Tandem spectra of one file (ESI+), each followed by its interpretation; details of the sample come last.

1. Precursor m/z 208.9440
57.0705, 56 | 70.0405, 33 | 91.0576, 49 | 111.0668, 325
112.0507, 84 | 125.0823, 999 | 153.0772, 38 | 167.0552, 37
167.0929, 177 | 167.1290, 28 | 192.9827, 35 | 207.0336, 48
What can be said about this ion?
No annotation. It comes off at 14.7 min.

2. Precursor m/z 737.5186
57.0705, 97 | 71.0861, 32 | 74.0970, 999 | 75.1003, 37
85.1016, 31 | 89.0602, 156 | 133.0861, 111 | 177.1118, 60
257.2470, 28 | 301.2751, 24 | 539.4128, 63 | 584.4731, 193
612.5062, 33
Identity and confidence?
Small ions: 133.0861 C6H13O3+, 89.0602 C4H9O2+, 74.0970 C4H12N+. It comes off at 11.0 min.

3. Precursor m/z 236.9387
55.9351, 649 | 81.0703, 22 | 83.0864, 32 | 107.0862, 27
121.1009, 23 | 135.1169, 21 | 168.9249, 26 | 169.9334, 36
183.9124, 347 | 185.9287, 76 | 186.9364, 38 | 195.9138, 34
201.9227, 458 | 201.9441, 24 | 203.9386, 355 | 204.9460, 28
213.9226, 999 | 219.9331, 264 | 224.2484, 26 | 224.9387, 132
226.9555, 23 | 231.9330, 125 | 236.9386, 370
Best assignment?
Likely inorganic or metal-containing ion. Estimated probability 0.80. It comes off at 9.1 min.

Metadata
MS platform: Q Exactive HF
Preparation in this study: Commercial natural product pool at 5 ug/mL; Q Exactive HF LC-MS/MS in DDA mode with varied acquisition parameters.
Dose: 5 ug/mL
Method: DDA, AGC target 1E6
Material: commercial natural products pool
Dataset: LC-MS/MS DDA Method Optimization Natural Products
